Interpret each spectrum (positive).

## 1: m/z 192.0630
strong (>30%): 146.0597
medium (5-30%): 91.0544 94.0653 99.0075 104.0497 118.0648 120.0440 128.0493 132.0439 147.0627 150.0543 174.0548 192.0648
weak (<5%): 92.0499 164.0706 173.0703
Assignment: C10H10NO3+; most likely C10H9NO3 as [M+H]+. No structure assigned. RT = 186 s.
Annotated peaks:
- 192.0648 = C10H10NO3+ precursor
- 174.0548 = C10H8NO2+ (H2O lost)
- 150.0543 = C8H8NO2+ (C2H2O lost)
- 146.0597 = C9H8NO+ (CH2O2 lost)
- 132.0439 = C8H6NO+ (C2H4O2 lost)
- 128.0493 = C9H6N+ (CH2O2 + H2O lost)
- 120.0440 = C7H6NO+ (C3H4O2 lost)
- 118.0648 = C8H8N+ (C2H2O3 lost)
- 104.0497 = C7H6N+ (C3H4O3 lost)
- 99.0075 = C4H3O3+ (C6H7N lost)
- 94.0653 = C6H8N+ (C4H2O3 lost)
- 91.0544 = C7H7+

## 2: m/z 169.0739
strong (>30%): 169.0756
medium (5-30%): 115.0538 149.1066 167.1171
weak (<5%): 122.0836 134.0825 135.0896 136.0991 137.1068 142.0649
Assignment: Composition C11H9N2+; not identified further. RT = 193 s

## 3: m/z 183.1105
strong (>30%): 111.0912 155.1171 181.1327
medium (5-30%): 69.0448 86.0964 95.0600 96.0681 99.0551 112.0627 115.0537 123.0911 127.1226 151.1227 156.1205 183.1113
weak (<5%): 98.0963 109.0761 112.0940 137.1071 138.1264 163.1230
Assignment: C9H15N2O2+; most likely C9H14N2O2 as [M+H]+. No structure assigned. RT = 203 s.
Annotated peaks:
- 183.1113 = C9H15N2O2+ precursor
- 155.1171 = C8H15N2O+ (CO lost)
- 127.1226 = C7H15N2+ (C2O2 lost)
- 123.0911 = C7H11N2+ (C2H4O2 lost)
- 111.0912 = C6H11N2+ (C3H4O2 lost)
- 109.0761 = C6H9N2+ (C3H6O2 lost)
- 99.0551 = C4H7N2O+ (C5H8O lost)
- 95.0600 = C5H7N2+ (C4H8O2 lost)
- 86.0964 = C5H12N+ (C4H3NO2 lost)
- 69.0448 = C3H5N2+

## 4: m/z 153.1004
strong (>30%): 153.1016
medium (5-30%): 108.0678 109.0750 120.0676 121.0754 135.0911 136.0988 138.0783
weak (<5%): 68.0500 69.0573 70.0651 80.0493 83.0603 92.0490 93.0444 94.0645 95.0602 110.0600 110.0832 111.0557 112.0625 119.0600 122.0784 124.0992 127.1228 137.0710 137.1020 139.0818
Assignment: C8H13N2O+; most likely C8H12N2O as [M+H]+. No structure assigned. RT = 203 s.
Annotated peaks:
- 153.1016 = C8H13N2O+ precursor
- 137.0710 = C7H9N2O+ (CH4 lost)
- 135.0911 = C8H11N2+ (H2O lost)
- 121.0754 = C7H9N2+ (CH4O lost)
- 119.0600 = C7H7N2+ (CH6O lost)
- 111.0557 = C5H7N2O+ (C3H6 lost)
- 110.0600 = C6H8NO+ (C2H5N lost)
- 109.0750 = C6H9N2+ (C2H4O lost)
- 95.0602 = C5H7N2+ (C3H6O lost)
- 94.0645 = C6H8N+ (C2H5NO lost)
- 93.0444 = C5H5N2+ (C3H8O lost)
- 83.0603 = C4H7N2+ (C4H6O lost)
- 80.0493 = C5H6N+ (C3H7NO lost)
- 70.0651 = C4H8N+ (C4H5NO lost)
- 68.0500 = C4H6N+ (C4H7NO lost)

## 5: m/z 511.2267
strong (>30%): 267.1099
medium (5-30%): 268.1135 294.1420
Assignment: Best ion formula, uncertain: C28H32N4NaO4+. This scan alone may not settle the call. RT = 234 s

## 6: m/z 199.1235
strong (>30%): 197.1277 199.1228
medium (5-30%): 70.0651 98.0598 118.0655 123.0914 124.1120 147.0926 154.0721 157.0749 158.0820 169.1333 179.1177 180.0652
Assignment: C13H15N2+; most likely C13H14N2 as [M+H]+. No structure assigned. Some main peaks are unassigned, so the spectrum may be mixed. RT = 246 s

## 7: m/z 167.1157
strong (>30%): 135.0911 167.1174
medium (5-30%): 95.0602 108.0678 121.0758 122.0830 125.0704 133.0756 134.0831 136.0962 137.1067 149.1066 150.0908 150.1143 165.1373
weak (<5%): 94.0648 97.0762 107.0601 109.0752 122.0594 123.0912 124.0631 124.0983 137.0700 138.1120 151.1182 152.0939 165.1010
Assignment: C9H15N2O+; most likely C9H14N2O as [M+H]+. No structure assigned. RT = 249 s.
Annotated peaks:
- 167.1174 = C9H15N2O+ precursor
- 150.0908 = C9H12NO+ (NH3 lost)
- 149.1066 = C9H13N2+ (H2O lost)
- 137.1067 = C8H13N2+ (CH2O lost)
- 137.0700 = C7H9N2O+ (C2H6 lost)
- 135.0911 = C8H11N2+ (CH4O lost)
- 133.0756 = C8H9N2+ (CH6O lost)
- 125.0704 = C6H9N2O+ (C3H6 lost)
- 123.0912 = C7H11N2+ (C2H4O lost)
- 122.0594 = C7H8NO+ (C2H7N lost)
- 121.0758 = C7H9N2+ (C2H6O lost)
- 109.0752 = C6H9N2+ (C3H6O lost)
- 107.0601 = C6H7N2+ (C3H8O lost)
- 97.0762 = C5H9N2+ (C4H6O lost)
- 95.0602 = C5H7N2+ (C4H8O lost)
- 94.0648 = C6H8N+ (C3H7NO lost)

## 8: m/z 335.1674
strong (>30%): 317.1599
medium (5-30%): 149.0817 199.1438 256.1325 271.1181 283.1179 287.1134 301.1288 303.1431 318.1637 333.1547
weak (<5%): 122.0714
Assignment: C16H23N4O4+; most likely C16H22N4O4 as [M+H]+. No structure assigned. RT = 249 s.
Annotated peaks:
- 317.1599 = C16H21N4O3+ (H2O lost)
- 303.1431 = C15H19N4O3+ (CH4O lost)
- 301.1288 = C15H17N4O3+ (CH6O lost)
- 287.1134 = C14H15N4O3+ (C2H8O lost)
- 283.1179 = C15H15N4O2+ (CH8O2 lost)
- 271.1181 = C14H15N4O2+ (C2H8O2 lost)
- 199.1438 = C10H19N2O2+
- 122.0714 = C6H8N3+

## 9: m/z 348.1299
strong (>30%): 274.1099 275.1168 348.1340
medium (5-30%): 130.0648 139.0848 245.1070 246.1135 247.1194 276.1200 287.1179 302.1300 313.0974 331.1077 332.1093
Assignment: Best ion formula, uncertain: C20H18N3O3+. RT = 254 s.
Annotated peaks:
- 348.1340 = C20H18N3O3+ precursor
- 331.1077 = C20H15N2O3+ (NH3 lost)
- 313.0974 = C20H13N2O2+ (H2O + NH3 lost)
- 302.1300 = C19H16N3O+ (CH2O2 lost)
- 287.1179 = C19H15N2O+ (CH3NO2 lost)
- 275.1168 = C18H15N2O+ (C2H3NO2 lost)
- 245.1070 = C17H13N2+
- 130.0648 = C9H8N+

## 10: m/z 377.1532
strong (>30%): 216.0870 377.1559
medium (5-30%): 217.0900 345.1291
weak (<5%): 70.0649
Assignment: C16H21N6O5+; most likely C16H20N6O5 as [M+H]+. No structure assigned. RT = 262 s.
Possible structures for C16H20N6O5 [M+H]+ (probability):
- COC(=O)NC(CCc1c(C)nc2n(C)c3nc[nH]c3c(=O)n12)C(=O)OC 48%
- none of these 52%
Annotated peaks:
- 377.1559 = C16H21N6O5+ precursor
- 345.1291 = C15H17N6O4+ (CH4O lost)

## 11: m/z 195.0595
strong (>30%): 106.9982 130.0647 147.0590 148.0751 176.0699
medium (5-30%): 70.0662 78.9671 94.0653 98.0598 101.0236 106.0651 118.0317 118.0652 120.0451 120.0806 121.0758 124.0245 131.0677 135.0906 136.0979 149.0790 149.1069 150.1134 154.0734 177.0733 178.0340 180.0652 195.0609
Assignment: Low-mass fragments fit 120.0806 C8H10N+, 118.0652 C8H8N+, 106.0651 C7H8N+, 94.0653 C6H8N+, 70.0662 C4H8N+. RT = 265 s

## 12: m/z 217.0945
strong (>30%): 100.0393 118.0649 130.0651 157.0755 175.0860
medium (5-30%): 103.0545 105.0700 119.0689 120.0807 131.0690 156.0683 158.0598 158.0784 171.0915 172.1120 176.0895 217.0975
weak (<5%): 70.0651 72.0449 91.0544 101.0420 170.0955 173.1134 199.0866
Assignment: C12H13N2O2+; most likely C12H12N2O2 as [M+H]+. No structure assigned. RT = 269 s.
Possible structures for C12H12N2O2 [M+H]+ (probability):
- N-Acetyl-beta-oxotryptamine, CC(=O)NCC(=O)c1c[nH]c2ccccc12 15%
- none of these 85%
Annotated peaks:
- 217.0975 = C12H13N2O2+ precursor
- 199.0866 = C12H11N2O+ (H2O lost)
- 175.0860 = C10H11N2O+ (C2H2O lost)
- 171.0915 = C11H11N2+ (CH2O2 lost)
- 158.0598 = C10H8NO+ (C2H5NO lost)
- 157.0755 = C10H9N2+ (C2H4O2 lost)
- 130.0651 = C9H8N+ (C3H5NO2 lost)
- 120.0807 = C8H10N+ (C4H3NO2 lost)
- 118.0649 = C8H8N+ (C4H5NO2 lost)
- 105.0700 = C8H9+
- 103.0545 = C8H7+
- 100.0393 = C4H6NO2+
- 72.0449 = C3H6NO+
- 70.0651 = C4H8N+

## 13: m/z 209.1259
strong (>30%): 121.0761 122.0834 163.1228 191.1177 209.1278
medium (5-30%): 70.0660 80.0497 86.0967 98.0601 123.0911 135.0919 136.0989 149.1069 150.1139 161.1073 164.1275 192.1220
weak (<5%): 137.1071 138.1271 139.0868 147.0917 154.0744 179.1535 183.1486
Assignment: Low-mass fragments fit 86.0967 C5H12N+, 70.0660 C4H8N+. RT = 271 s

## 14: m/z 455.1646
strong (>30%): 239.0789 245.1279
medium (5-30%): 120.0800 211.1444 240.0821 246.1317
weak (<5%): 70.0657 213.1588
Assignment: Best ion formula, uncertain: C24H24N4NaO4+. RT = 272 s.
Annotated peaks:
- 120.0800 = C8H10N+
- 70.0657 = C4H8N+

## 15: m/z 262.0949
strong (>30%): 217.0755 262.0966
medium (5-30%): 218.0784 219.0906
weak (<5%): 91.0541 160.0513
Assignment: Tentatively 10H-indolo[3,2-b]quinoline-11-carboxamide, NC(=O)c1c2ccccc2nc2c1[nH]c1ccccc12 (C16H11N3O, [M+H]+). RT = 275 s.
Possible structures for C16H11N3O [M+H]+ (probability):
- 10H-indolo[3,2-b]quinoline-11-carboxamide, NC(=O)c1c2ccccc2nc2c1[nH]c1ccccc12 63%
- none of these 37%
Annotated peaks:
- 262.0966 = C16H12N3O+ precursor
- 219.0906 = C15H11N2+ (HNCO lost)
- 217.0755 = C15H9N2+ (CH3NO lost)
- 160.0513 = C8H6N3O+
- 91.0541 = C7H7+

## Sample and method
Source: Burkholderia
Mass spectrometer: impact
Preparation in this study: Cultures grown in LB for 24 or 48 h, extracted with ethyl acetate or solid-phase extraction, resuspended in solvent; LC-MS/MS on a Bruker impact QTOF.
Sample: extract: ethyl acetate; time: 48 h; medium: LB; strain: Burkholderia cenocepacia K56-2
Dataset: Burkholderia trimethoprim LB
